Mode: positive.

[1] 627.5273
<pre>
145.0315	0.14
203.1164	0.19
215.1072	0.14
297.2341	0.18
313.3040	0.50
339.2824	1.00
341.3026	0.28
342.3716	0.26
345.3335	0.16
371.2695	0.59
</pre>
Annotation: Composition C41H71O4+; not identified further. A better scan would help confirm this. Much of the strong signal is not assigned to this ion. Retention 46.4 min.

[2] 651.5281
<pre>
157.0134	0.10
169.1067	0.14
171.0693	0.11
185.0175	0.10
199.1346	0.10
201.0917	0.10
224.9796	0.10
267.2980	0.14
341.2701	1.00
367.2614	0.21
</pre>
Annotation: Composition C43H71O4+; not identified further. A better scan would help confirm this. Retention 47.2 min.

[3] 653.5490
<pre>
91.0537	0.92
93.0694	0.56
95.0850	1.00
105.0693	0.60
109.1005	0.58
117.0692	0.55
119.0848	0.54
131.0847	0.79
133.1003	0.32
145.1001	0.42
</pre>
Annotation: Small ions: 145.1001 C11H13+, 133.1003 C10H13+, 131.0847 C10H11+, 119.0848 C9H11+, 117.0692 C9H9+, 109.1005 C8H13+, 105.0693 C8H9+, 95.0850 C7H11+, 93.0694 C7H9+, 91.0537 C7H7+. Commonly read as 91.0537 (benzyl or tropylium), though other structures fit. Tentative formulas, best first: C40H77O4S+ (100% of fragment height). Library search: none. Retention 49.6 min.

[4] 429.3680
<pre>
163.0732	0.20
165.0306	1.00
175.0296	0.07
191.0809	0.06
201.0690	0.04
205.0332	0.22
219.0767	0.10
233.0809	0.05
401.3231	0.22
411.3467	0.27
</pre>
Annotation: Composition C29H49O2+; not identified further. A better scan would help confirm this. Much of the strong signal is not assigned to this ion. Retention 47.0 min.

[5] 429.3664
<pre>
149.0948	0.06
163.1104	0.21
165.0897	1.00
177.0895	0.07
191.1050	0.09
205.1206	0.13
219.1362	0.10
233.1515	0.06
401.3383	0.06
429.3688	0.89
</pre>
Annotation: Small ions: 163.1104 C11H15O+, 149.0948 C10H13O+. Tentative formulas, best first: C27H50NaO2+ (68% of fragment height). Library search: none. Retention 50.4 min.

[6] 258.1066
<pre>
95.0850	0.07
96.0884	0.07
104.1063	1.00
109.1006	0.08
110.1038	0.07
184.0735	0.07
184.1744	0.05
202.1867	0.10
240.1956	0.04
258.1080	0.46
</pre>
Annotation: Small ions: 104.1063 C5H14NO+. Commonly read as 104.1063 (choline), though other structures fit. No formula scored well. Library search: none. Retention 51.0 min.

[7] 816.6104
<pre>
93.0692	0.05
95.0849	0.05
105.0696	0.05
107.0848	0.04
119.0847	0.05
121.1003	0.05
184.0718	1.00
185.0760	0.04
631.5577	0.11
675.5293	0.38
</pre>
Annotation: Small ions: 105.0696 C8H9+, 95.0849 C7H11+. No formula scored well. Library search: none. Retention 52.4 min.

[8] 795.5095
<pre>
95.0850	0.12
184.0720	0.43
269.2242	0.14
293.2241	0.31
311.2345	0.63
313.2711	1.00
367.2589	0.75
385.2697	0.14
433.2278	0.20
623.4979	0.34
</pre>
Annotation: Small ions: 95.0850 C7H11+. No formula scored well. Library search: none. Retention 42.8 min.

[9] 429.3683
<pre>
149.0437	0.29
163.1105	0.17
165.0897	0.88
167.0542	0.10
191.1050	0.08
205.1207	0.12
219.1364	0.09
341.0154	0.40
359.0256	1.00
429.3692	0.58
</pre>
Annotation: Ion formula probably C29H49O2+. Much of the strong signal is not assigned to this ion. Retention 49.0 min.

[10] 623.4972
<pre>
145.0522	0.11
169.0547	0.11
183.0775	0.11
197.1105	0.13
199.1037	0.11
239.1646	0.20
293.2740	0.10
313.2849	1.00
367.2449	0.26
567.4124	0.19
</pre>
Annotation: Composition C41H67O4+; not identified further. A better scan would help confirm this. Much of the strong signal is not assigned to this ion. Retention 43.2 min.

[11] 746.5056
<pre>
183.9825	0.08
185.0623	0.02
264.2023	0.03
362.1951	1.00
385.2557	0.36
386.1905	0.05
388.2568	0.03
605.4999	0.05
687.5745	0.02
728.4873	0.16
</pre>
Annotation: Ion formula probably C43H73NO7P+. Retention 50.8 min.

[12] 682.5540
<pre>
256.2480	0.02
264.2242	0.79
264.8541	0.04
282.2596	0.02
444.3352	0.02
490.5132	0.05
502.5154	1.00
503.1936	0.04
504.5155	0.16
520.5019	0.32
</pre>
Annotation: Reads as inorganic or metal-containing ion. Retention 51.6 min.

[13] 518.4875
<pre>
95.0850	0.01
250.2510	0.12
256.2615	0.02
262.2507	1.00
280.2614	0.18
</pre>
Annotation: A weak lead: Cer 34:2;O2, C34H65NO3, [M+H-H2O]+. Retention 52.3 min.
Annotated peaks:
280.2614 = C18H34NO+
262.2507 = C18H32N+
250.2510 = C17H32N+

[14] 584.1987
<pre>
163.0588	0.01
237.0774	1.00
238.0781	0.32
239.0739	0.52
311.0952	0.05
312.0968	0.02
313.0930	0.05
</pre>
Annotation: Tentative formulas, best first: C27H35N3NaO8S+ (100% of fragment height). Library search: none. Retention 46.0 min.

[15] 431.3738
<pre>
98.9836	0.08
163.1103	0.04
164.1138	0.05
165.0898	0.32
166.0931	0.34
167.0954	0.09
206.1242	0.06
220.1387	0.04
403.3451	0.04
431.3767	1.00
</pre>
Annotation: Small ions: 163.1103 C11H15O+. No formula scored well. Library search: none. Retention 45.2 min.

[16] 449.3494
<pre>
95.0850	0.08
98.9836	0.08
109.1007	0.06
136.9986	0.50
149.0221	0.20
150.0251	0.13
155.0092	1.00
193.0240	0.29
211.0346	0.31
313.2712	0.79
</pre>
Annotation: Small ions: 109.1007 C8H13+, 95.0850 C7H11+. No formula scored well. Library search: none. Retention 43.3 min.

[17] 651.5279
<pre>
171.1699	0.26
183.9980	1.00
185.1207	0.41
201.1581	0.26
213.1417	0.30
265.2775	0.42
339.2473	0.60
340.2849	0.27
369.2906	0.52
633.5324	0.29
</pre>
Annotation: Composition C43H71O4+; not identified further. A better scan would help confirm this. Much of the strong signal is not assigned to this ion. Retention 43.6 min.

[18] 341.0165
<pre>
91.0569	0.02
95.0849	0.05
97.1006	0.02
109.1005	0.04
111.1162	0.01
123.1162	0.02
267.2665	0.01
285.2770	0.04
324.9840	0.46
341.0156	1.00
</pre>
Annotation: Small ions: 109.1005 C8H13+, 95.0849 C7H11+. No formula scored well. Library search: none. Retention 49.0 min.

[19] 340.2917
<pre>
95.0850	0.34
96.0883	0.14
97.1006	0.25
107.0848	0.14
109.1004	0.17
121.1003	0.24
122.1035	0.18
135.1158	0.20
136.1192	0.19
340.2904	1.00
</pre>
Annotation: Small ions: 135.1158 C10H15+, 121.1003 C9H13+, 109.1004 C8H13+, 107.0848 C8H11+, 97.1006 C7H13+, 95.0850 C7H11+. No formula scored well. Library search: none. Retention 46.1 min.

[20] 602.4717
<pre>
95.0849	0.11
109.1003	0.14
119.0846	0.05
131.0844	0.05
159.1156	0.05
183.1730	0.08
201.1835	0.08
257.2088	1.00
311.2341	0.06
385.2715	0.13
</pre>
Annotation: Ion formula probably C37H64NO5+. Retention 50.9 min.
Annotated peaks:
385.2715 = C25H37O3+
311.2341 = C22H31O+
257.2088 = C15H29O3+
201.1835 = C12H25O2+
183.1730 = C12H23O+
159.1156 = C12H15+
131.0844 = C10H11+
119.0846 = C9H11+
109.1003 = C8H13+
95.0849 = C7H11+

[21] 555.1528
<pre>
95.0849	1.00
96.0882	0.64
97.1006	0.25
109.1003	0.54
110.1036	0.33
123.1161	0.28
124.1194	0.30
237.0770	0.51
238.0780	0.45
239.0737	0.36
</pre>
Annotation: Small ions: 123.1161 C9H15+, 109.1003 C8H13+, 97.1006 C7H13+, 95.0849 C7H11+. No formula scored well. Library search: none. Retention 47.1 min.

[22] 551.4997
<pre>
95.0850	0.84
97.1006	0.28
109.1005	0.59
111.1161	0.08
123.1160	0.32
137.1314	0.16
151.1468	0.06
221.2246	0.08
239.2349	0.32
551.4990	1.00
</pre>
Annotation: Composition C35H67O4+; not identified further. Class: Glycerolipids. Retention 46.8 min.
Annotated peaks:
551.4990 = C35H67O4+ precursor
239.2349 = C16H31O+
221.2246 = C16H29+
151.1468 = C11H19+
137.1314 = C10H17+
123.1160 = C9H15+
111.1161 = C8H15+
109.1005 = C8H13+
97.1006 = C7H13+
95.0850 = C7H11+

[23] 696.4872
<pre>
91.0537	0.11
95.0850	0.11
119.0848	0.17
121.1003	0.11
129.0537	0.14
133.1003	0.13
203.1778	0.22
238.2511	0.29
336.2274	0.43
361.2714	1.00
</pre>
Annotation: C39H71NO7P+; most likely C39H70NO7P as [M+H]+. No structure assigned. Class: Glycerophospholipids. Retention 51.0 min.
Annotated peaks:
361.2714 = C23H37O3+
336.2274 = C16H35NO4P+
238.2511 = C16H32N+
203.1778 = C15H23+
133.1003 = C10H13+
129.0537 = C6H9O3+
121.1003 = C9H13+
119.0848 = C9H11+
95.0850 = C7H11+
91.0537 = C7H7+

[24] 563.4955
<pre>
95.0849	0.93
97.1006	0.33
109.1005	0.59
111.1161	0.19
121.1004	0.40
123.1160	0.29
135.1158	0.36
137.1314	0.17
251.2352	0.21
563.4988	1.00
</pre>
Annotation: Ion formula probably C36H67O4+. Retention 45.4 min.
Annotated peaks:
563.4988 = C36H67O4+ precursor
251.2352 = C17H31O+
137.1314 = C10H17+
135.1158 = C10H15+
123.1160 = C9H15+
121.1004 = C9H13+
111.1161 = C8H15+
109.1005 = C8H13+
97.1006 = C7H13+
95.0849 = C7H11+

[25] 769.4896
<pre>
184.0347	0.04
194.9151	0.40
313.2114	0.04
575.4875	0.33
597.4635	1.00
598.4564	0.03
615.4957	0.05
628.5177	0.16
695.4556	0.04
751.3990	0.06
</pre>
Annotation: Ion formula probably C40H75NaO10P+. A better scan would help confirm this. Retention 43.7 min.

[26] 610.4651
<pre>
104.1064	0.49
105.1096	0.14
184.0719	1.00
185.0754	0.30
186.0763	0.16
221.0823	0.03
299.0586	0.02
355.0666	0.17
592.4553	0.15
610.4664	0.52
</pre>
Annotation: Likely the lipid LPC 24:0 (C32H66NO7P, [M+H]+). What was isolated is the M+2 isotope of that ion. Retention 45.1 min.

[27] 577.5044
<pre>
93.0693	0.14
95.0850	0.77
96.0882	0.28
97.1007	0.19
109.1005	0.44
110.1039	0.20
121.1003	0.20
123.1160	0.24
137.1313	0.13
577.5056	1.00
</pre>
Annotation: Small ions: 137.1313 C10H17+, 123.1160 C9H15+, 121.1003 C9H13+, 109.1005 C8H13+, 97.1007 C7H13+, 95.0850 C7H11+, 93.0693 C7H9+. No formula scored well. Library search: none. Retention 43.4 min.

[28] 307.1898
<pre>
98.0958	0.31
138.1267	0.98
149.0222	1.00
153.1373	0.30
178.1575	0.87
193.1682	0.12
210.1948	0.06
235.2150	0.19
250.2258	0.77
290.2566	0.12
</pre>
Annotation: Small ions: 153.1373 C9H17N2+, 138.1267 C9H16N+, 98.0958 C6H12N+. No formula scored well. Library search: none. Retention 44.2 min.

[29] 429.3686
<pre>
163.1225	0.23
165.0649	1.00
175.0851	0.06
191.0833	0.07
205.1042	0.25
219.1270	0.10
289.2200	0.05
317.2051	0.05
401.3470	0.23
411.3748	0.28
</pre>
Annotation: Composition C29H49O2+; not identified further. A better scan would help confirm this. Much of the strong signal is not assigned to this ion. Retention 48.0 min.

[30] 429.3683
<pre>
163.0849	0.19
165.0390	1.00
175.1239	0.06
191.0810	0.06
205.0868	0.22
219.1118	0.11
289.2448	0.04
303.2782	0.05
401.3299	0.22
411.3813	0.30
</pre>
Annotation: Composition C29H49O2+; not identified further. A better scan would help confirm this. Much of the strong signal is not assigned to this ion. Retention 45.9 min.

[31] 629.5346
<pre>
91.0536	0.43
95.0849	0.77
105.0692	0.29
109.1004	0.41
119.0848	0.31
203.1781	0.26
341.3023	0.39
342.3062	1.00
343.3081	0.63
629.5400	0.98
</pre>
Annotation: Small ions: 119.0848 C9H11+, 109.1004 C8H13+, 105.0692 C8H9+, 95.0849 C7H11+, 91.0536 C7H7+. Commonly read as 91.0536 (benzyl or tropylium), though other structures fit. No formula scored well. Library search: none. Retention 48.9 min.

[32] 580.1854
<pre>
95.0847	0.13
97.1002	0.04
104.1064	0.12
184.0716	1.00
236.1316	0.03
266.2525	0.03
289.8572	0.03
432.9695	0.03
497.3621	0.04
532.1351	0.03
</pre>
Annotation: Small ions: 104.1064 C5H14NO+, 95.0847 C7H11+. No formula scored well. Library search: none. Retention 47.1 min.

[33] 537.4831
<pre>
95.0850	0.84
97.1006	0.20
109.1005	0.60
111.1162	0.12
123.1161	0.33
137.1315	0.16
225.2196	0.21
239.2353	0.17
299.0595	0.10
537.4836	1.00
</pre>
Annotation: Ion formula probably C34H65O4+. Retention 44.4 min.
Annotated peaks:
537.4836 = C34H65O4+ precursor
239.2353 = C16H31O+
225.2196 = C15H29O+
137.1315 = C10H17+
123.1161 = C9H15+
111.1162 = C8H15+
109.1005 = C8H13+
97.1006 = C7H13+
95.0850 = C7H11+

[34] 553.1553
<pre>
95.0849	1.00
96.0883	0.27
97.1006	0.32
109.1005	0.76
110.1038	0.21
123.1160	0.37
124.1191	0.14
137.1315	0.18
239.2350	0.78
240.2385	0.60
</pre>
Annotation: Small ions: 137.1315 C10H17+, 123.1160 C9H15+, 109.1005 C8H13+, 97.1006 C7H13+, 95.0849 C7H11+. Tentative formulas, best first: C18H33O19+ (61% of fragment height). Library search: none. Retention 46.9 min.

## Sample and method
Sample origin: Mus musculus
Study design: Lipidomics of mouse lungs during normal postnatal development, comparing post-natal day 7, day 14 and adult animals. Lipid fractions from a modified Folch extraction were analysed by LC-MS/MS.
Method: LC-MS/MS lipidomics, HSS T3 column, Velos Orbitrap, positive mode
Strain: C57BL/6J
Material: lung
Dataset: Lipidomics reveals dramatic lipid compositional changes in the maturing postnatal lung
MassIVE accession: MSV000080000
